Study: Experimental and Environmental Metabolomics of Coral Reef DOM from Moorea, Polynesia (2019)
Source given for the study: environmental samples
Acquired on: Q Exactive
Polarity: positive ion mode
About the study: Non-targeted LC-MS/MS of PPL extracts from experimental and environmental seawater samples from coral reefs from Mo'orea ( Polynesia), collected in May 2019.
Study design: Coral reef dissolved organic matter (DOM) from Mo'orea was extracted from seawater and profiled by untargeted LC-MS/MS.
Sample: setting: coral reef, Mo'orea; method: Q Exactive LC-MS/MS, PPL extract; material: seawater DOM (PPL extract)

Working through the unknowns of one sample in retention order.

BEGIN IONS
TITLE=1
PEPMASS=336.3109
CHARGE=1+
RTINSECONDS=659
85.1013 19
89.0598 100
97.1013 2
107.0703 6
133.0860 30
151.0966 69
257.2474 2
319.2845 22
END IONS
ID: Likely Triethylene Glycol Monododecyl Ether, CCCCCCCCCCCCOCCOCCOCCO or a close isomer (C18H38O4, [M+NH4]+). Confidence 0.72.
Ranked candidates for C18H38O4 [M+NH4]+: Triethylene Glycol Monododecyl Ether, CCCCCCCCCCCCOCCOCCOCCO (72%) | 2-[2-[2-(10-methylundecoxy)ethoxy]ethoxy]ethanol, CC(C)CCCCCCCCCOCCOCCOCCO (6%) | 2-[2-[2-(3-methylundecoxy)ethoxy]ethoxy]ethanol, CCCCCCCCC(C)CCOCCOCCOCCO (5%) | 2-[2-[2-(9-methylundecoxy)ethoxy]ethoxy]ethanol, CCC(C)CCCCCCCCOCCOCCOCCO (4%) | 2-[2-[2-(5-methylundecoxy)ethoxy]ethoxy]ethanol, CCCCCCC(C)CCCCOCCOCCOCCO (3%) | other (10%)
Assigned peaks: m/z 85.1013 C6H13+ | m/z 107.0703 C4H11O3+ | m/z 151.0966 C6H15O4+ (C12H27N lost) | m/z 319.2845 C18H39O4+ (NH3 lost)

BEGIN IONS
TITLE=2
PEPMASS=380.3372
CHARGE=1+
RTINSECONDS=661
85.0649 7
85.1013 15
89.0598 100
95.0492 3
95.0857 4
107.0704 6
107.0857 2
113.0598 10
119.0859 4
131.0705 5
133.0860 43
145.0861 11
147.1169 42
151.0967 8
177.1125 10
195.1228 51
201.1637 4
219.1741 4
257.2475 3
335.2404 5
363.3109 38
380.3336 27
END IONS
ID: Tentatively 3,6,9,12-Tetraoxatetracosan-1-ol, CCCCCCCCCCCCOCCOCCOCCOCCO or a related isomer (C20H42O5, [M+NH4]+). This scan alone may not settle the call. Confidence 0.67.
Ranked candidates for C20H42O5 [M+NH4]+: 3,6,9,12-Tetraoxatetracosan-1-ol, CCCCCCCCCCCCOCCOCCOCCOCCO (67%) | 2-[2-[2-[2-(5-methylundecoxy)ethoxy]ethoxy]ethoxy]ethanol, CCCCCCC(C)CCCCOCCOCCOCCOCCO (3%) | other (30%)
Assigned peaks: m/z 85.0649 C5H9O+ | m/z 85.1013 C6H13+ | m/z 95.0857 C7H11+ | m/z 107.0704 C4H11O3+ | m/z 113.0598 C6H9O2+ | m/z 131.0705 C6H11O3+ | m/z 145.0861 C7H13O3+ | m/z 147.1169 C11H15+ | m/z 151.0967 C6H15O4+ | m/z 195.1228 C8H19O5+ (C12H27N lost) | m/z 201.1637 C15H21+ (C5H25NO5 lost) | m/z 363.3109 C20H43O5+ (NH3 lost) | m/z 380.3336 C20H46NO5+ (precursor)

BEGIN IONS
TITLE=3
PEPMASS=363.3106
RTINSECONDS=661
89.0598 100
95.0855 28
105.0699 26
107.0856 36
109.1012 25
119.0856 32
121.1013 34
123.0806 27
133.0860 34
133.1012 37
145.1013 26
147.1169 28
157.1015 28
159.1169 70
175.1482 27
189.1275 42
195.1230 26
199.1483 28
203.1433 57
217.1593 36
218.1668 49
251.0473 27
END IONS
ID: Best ion formula, uncertain: C20H43O5+. Confidence 0.53.
Assigned peaks: m/z 95.0855 C7H11+ | m/z 105.0699 C8H9+ | m/z 107.0856 C8H11+ | m/z 109.1012 C8H13+ | m/z 119.0856 C9H11+ | m/z 145.1013 C11H13+ | m/z 147.1169 C11H15+ | m/z 159.1169 C12H15+ | m/z 175.1482 C13H19+ (C7H24O5 lost) | m/z 195.1230 C8H19O5+ (C12H24 lost)
